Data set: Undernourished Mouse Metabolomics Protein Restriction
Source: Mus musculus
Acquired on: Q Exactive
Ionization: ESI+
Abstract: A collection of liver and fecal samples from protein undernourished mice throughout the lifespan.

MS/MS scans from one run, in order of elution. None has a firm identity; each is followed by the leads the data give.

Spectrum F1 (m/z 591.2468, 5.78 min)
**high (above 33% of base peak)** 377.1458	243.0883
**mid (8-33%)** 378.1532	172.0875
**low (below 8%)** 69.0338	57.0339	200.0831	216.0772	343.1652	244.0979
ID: Fragments with one fitting formula: 172.0875 C10H10N3+, 69.0338 C4H5O+. No formula scored well. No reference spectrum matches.

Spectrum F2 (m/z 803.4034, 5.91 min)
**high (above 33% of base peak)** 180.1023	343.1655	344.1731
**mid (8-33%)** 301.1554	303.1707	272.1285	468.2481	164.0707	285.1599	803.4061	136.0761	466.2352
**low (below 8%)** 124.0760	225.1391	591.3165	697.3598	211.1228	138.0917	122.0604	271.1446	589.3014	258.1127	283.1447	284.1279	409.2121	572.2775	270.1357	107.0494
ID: Fragments with one fitting formula: 138.0917 C8H12NO+, 136.0761 C8H10NO+, 124.0760 C7H10NO+, 122.0604 C7H8NO+. No formula scored well. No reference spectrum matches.

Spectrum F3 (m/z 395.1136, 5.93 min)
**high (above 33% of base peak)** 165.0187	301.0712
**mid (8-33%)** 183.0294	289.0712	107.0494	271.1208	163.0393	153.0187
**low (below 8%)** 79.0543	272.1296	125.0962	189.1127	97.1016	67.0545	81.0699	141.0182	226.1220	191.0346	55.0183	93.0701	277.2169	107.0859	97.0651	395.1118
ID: Tentatively O=C1CC(c2ccc(O)c(O)c2)Oc2cc(O)c(Cc3ccccc3O)c(O)c21 or a related isomer (C22H18O7, [M+H]+). Confidence 0.51.
Ranked candidates for C22H18O7 [M+H]+: O=C1CC(c2ccc(O)c(O)c2)Oc2cc(O)c(Cc3ccccc3O)c(O)c21, p=0.38; something else, p=0.62
Assigned peaks: 67.0545 = C5H7+; 79.0543 = C6H7+; 81.0699 = C6H9+; 107.0494 = C7H7O+; 141.0182 = C6H5O4+; 153.0187 = C7H5O4+; 163.0393 = C9H7O3+; 165.0187 = C8H5O4+; 183.0294 = C8H7O5+; 289.0712 = C15H13O6+; 301.0712 = C16H13O6+ (C6H6O lost); 395.1118 = precursor

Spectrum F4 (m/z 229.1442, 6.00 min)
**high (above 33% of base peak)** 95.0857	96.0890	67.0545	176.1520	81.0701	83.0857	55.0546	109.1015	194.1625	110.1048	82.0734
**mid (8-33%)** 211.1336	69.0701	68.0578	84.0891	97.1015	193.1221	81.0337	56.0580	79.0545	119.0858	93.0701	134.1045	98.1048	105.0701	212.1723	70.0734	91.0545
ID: Likely formula C12H20O4 ([M+H]+, ion C12H21O4+). Confidence 0.76.
Assigned peaks: 55.0546 = C4H7+; 67.0545 = C5H7+; 69.0701 = C5H9+; 79.0545 = C6H7+; 81.0337 = C5H5O+; 81.0701 = C6H9+; 83.0857 = C6H11+; 91.0545 = C7H7+; 93.0701 = C7H9+; 95.0857 = C7H11+; 97.1015 = C7H13+; 105.0701 = C8H9+; 109.1015 = C8H13+; 119.0858 = C9H11+; 193.1221 = C12H17O2+ (2 H2O lost); 211.1336 = C12H19O3+ (H2O lost)

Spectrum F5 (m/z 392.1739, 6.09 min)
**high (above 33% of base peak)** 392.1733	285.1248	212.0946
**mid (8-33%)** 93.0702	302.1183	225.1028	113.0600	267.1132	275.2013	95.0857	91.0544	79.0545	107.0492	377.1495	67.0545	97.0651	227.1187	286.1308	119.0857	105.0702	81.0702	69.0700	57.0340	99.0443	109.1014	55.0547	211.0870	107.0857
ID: Fragments with one fitting formula: 119.0857 C9H11+, 113.0600 C6H9O2+, 109.1014 C8H13+, 107.0857 C8H11+, 107.0492 C7H7O+, 105.0702 C8H9+, 99.0443 C5H7O2+, 97.0651 C6H9O+, 95.0857 C7H11+, 93.0702 C7H9+, 91.0544 C7H7+, 81.0702 C6H9+, 79.0545 C6H7+, 69.0700 C5H9+, 67.0545 C5H7+, 57.0340 C3H5O+, 55.0547 C4H7+. Often a marker: 91.0544 (benzyl or tropylium); isomers are possible. Formula candidates: C20H27ClN3O3+, score 0.20. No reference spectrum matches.

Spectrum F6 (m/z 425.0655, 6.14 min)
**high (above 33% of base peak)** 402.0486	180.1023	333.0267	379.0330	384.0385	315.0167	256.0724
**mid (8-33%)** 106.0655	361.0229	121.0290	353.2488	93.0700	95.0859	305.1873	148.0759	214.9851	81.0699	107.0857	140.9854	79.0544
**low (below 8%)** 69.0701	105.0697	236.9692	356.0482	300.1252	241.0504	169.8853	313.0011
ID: Fragments with one fitting formula: 107.0857 C8H11+, 106.0655 C7H8N+, 105.0697 C8H9+, 95.0859 C7H11+, 93.0700 C7H9+, 81.0699 C6H9+, 79.0544 C6H7+, 69.0701 C5H9+. No formula scored well. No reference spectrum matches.

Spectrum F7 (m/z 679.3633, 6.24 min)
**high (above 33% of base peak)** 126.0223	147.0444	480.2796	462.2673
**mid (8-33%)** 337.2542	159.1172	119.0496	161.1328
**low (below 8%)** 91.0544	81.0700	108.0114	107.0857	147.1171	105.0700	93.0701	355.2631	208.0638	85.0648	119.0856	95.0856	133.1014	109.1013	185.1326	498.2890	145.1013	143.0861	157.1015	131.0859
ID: Likely formula C35H51NO9S ([M+NH4]+, ion C35H55N2O9S+). Confidence 0.87.
Ranked candidates for C35H51NO9S [M+NH4]+: CC(CCC(=O)NCCS(=O)(=O)O)C1CCC2C3C(O)C(O)C4CC(OC(=O)C=Cc5ccc(O)cc5)CCC4(C)C3CCC12C (in silico), p=0.11; something else, p=0.89
Assigned peaks: 81.0700 = C6H9+; 85.0648 = C5H9O+; 91.0544 = C7H7+; 93.0701 = C7H9+; 95.0856 = C7H11+; 105.0700 = C8H9+; 107.0857 = C8H11+; 108.0114 = C2H6NO2S+; 109.1013 = C8H13+; 119.0496 = C8H7O+; 119.0856 = C9H11+; 126.0223 = C2H8NO3S+; 133.1014 = C10H13+; 143.0861 = C11H11+; 145.1013 = C11H13+; 147.0444 = C9H7O2+; 147.1171 = C11H15+; 159.1172 = C12H15+; 161.1328 = C12H17+; 185.1326 = C14H17+; 208.0638 = C7H14NO4S+; 355.2631 = C24H35O2+; 462.2673 = C26H40NO4S+; 480.2796 = C26H42NO5S+; 498.2890 = C26H44NO6S+

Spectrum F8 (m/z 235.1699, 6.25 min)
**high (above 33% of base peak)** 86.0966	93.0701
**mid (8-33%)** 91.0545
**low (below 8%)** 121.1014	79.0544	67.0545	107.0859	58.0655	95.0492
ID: Fragments with one fitting formula: 121.1014 C9H13+, 93.0701 C7H9+, 91.0545 C7H7+, 86.0966 C5H12N+, 79.0544 C6H7+, 67.0545 C5H7+. Often a marker: 86.0966 (leucine or isoleucine immonium); isomers are possible. No formula scored well. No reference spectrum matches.

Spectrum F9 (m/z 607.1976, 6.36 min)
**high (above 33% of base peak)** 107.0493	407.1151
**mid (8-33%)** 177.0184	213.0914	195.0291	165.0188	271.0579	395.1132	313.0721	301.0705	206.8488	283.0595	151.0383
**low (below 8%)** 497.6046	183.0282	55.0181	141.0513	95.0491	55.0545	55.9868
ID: Likely formula C36H30O9 ([M+H]+, ion C36H31O9+). Confidence 0.81.
Assigned peaks: 55.0181 = C3H3O+; 55.0545 = C4H7+; 95.0491 = C6H7O+; 107.0493 = C7H7O+; 165.0188 = C8H5O4+; 177.0184 = C9H5O4+; 183.0282 = C8H7O5+; 195.0291 = C9H7O5+; 213.0914 = C14H13O2+; 301.0705 = C16H13O6+; 313.0721 = C17H13O6+; 395.1132 = C22H19O7+; 407.1151 = C23H19O7+

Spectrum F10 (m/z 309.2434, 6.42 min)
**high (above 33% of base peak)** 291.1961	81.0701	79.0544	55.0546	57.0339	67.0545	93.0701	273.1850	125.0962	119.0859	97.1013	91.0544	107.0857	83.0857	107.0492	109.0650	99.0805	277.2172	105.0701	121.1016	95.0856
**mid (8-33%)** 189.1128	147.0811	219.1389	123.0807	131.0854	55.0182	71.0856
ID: Tentative composition C19H33O3+. Confidence 0.67.
Assigned peaks: 55.0182 = C3H3O+; 55.0546 = C4H7+; 57.0339 = C3H5O+; 67.0545 = C5H7+; 71.0856 = C5H11+; 79.0544 = C6H7+; 81.0701 = C6H9+; 83.0857 = C6H11+; 91.0544 = C7H7+; 93.0701 = C7H9+; 95.0856 = C7H11+; 97.1013 = C7H13+; 99.0805 = C6H11O+; 105.0701 = C8H9+; 107.0492 = C7H7O+; 107.0857 = C8H11+; 109.0650 = C7H9O+; 119.0859 = C9H11+; 121.1016 = C9H13+; 123.0807 = C8H11O+; 125.0962 = C8H13O+; 131.0854 = C10H11+; 147.0811 = C10H11O+; 277.2172 = C18H29O2+ (CH4O lost)

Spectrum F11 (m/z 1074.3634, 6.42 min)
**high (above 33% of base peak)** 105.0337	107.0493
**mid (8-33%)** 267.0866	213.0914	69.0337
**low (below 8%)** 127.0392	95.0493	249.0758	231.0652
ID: Fragments with one fitting formula: 127.0392 C6H7O3+, 107.0493 C7H7O+, 69.0337 C4H5O+. No formula scored well. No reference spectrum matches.

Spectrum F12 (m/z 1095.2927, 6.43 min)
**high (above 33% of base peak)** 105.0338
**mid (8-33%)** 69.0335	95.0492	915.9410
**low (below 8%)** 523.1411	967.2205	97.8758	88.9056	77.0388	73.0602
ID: Fragments with one fitting formula: 95.0492 C6H7O+, 77.0388 C6H5+, 69.0335 C4H5O+. No formula scored well. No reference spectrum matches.

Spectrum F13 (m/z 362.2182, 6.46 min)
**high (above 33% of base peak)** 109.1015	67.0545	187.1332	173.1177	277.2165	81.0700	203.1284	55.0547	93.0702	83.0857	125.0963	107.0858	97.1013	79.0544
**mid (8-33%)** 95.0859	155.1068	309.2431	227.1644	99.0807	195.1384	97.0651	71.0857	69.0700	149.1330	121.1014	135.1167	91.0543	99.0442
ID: Tentative composition C17H32NO7+. The call may need more than this one scan. Confidence 0.66.
Assigned peaks: 55.0547 = C4H7+; 67.0545 = C5H7+; 69.0700 = C5H9+; 71.0857 = C5H11+; 79.0544 = C6H7+; 81.0700 = C6H9+; 83.0857 = C6H11+; 91.0543 = C7H7+; 93.0702 = C7H9+; 95.0859 = C7H11+; 97.0651 = C6H9O+; 97.1013 = C7H13+; 99.0442 = C5H7O2+; 99.0807 = C6H11O+; 107.0858 = C8H11+; 109.1015 = C8H13+; 121.1014 = C9H13+; 125.0963 = C8H13O+; 135.1167 = C10H15+; 149.1330 = C11H17+; 155.1068 = C9H15O2+; 173.1177 = C9H17O3+; 187.1332 = C10H19O3+; 195.1384 = C12H19O2+; 203.1284 = C10H19O4+; 227.1644 = C13H23O3+

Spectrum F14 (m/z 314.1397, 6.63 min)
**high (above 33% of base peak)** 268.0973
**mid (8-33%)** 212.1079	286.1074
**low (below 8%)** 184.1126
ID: Tentatively Coumarin 314, CCOC(=O)c1cc2cc3c4c(c2oc1=O)CCCN4CCC3 (C18H19NO4, [M+H]+). Confidence 0.52.
Ranked candidates for C18H19NO4 [M+H]+: Coumarin 314, CCOC(=O)c1cc2cc3c4c(c2oc1=O)CCCN4CCC3, p=0.52; something else, p=0.48
Assigned peaks: 184.1126 = C13H14N+; 212.1079 = C14H14NO+; 268.0973 = C16H14NO3+ (C2H6O lost); 286.1074 = C16H16NO4+ (C2H4 lost)

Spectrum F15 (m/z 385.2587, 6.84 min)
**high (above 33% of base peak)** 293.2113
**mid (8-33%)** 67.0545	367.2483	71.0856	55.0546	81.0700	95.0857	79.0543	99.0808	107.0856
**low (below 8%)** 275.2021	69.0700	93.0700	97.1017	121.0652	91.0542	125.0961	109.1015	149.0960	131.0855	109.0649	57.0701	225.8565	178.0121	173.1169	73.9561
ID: A weak lead: MG 18:3;O2, C21H36O6, [M+H]+. Confidence 0.58.
Assigned peaks: 55.0546 = C4H7+; 57.0701 = C4H9+; 67.0545 = C5H7+; 69.0700 = C5H9+; 71.0856 = C5H11+; 79.0543 = C6H7+; 81.0700 = C6H9+; 91.0542 = C7H7+; 93.0700 = C7H9+; 95.0857 = C7H11+; 97.1017 = C7H13+; 99.0808 = C6H11O+; 107.0856 = C8H11+; 109.0649 = C7H9O+; 109.1015 = C8H13+; 121.0652 = C8H9O+; 125.0961 = C8H13O+; 131.0855 = C10H11+; 149.0960 = C10H13O+; 275.2021 = C18H27O2+; 293.2113 = C18H29O3+ (C3H8O3 lost); 367.2483 = C21H35O5+ (H2O lost)

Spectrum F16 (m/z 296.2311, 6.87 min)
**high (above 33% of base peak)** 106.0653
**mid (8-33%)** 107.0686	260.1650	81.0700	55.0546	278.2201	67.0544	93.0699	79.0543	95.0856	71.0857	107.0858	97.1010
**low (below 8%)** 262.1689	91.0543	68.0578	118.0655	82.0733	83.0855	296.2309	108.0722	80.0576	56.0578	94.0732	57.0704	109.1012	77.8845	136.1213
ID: The ion is C18H31O3+. What was isolated is the M+1 isotope of that ion.

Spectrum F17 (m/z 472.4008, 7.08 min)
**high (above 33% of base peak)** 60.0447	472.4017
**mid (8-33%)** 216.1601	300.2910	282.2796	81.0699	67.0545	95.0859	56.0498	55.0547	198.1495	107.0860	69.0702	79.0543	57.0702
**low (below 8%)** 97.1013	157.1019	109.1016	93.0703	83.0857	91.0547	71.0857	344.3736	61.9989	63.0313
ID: Tentative composition C27H54NO5+. A better scan would help confirm this. Confidence 0.76.
Assigned peaks: 55.0547 = C4H7+; 56.0498 = C3H6N+; 57.0702 = C4H9+; 60.0447 = C2H6NO+; 67.0545 = C5H7+; 69.0702 = C5H9+; 71.0857 = C5H11+; 79.0543 = C6H7+; 81.0699 = C6H9+; 83.0857 = C6H11+; 91.0547 = C7H7+; 93.0703 = C7H9+; 95.0859 = C7H11+; 97.1013 = C7H13+; 107.0860 = C8H11+; 109.1016 = C8H13+; 157.1019 = C12H13+; 198.1495 = C11H20NO2+; 216.1601 = C11H22NO3+; 282.2796 = C18H36NO+; 300.2910 = C18H38NO2+; 472.4017 = precursor

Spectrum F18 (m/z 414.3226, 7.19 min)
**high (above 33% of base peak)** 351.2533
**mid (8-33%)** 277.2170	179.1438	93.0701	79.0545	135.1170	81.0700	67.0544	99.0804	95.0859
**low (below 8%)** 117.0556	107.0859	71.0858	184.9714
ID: Likely formula C23H40O5 ([M+NH4]+, ion C23H44NO5+). Confidence 0.85.
Assigned peaks: 67.0544 = C5H7+; 71.0858 = C5H11+; 79.0545 = C6H7+; 81.0700 = C6H9+; 93.0701 = C7H9+; 95.0859 = C7H11+; 99.0804 = C6H11O+; 107.0859 = C8H11+; 117.0556 = C5H9O3+; 135.1170 = C10H15+; 179.1438 = C12H19O+; 351.2533 = C21H35O4+ (C2H9NO lost)

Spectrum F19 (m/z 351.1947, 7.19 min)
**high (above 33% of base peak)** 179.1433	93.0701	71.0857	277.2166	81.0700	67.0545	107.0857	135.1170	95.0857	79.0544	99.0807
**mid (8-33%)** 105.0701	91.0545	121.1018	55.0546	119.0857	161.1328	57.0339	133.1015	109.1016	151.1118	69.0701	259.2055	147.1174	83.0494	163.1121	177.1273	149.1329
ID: Fragments with one fitting formula: 163.1121 C11H15O+, 161.1328 C12H17+, 149.1329 C11H17+, 147.1174 C11H15+, 135.1170 C10H15+, 133.1015 C10H13+, 121.1018 C9H13+, 119.0857 C9H11+, 109.1016 C8H13+, 107.0857 C8H11+, 105.0701 C8H9+, 99.0807 C6H11O+, 95.0857 C7H11+, 93.0701 C7H9+, 91.0545 C7H7+, 83.0494 C5H7O+, 81.0700 C6H9+, 79.0544 C6H7+, 71.0857 C5H11+, 69.0701 C5H9+, 67.0545 C5H7+, 57.0339 C3H5O+, 55.0546 C4H7+. Often a marker: 91.0545 (benzyl or tropylium); isomers are possible. Formula candidates: C21H28NaO3+, score 0.34; C16H32O6P+, score 0.15. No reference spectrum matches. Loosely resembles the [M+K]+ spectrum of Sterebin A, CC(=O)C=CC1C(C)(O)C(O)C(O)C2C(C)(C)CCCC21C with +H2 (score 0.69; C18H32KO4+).
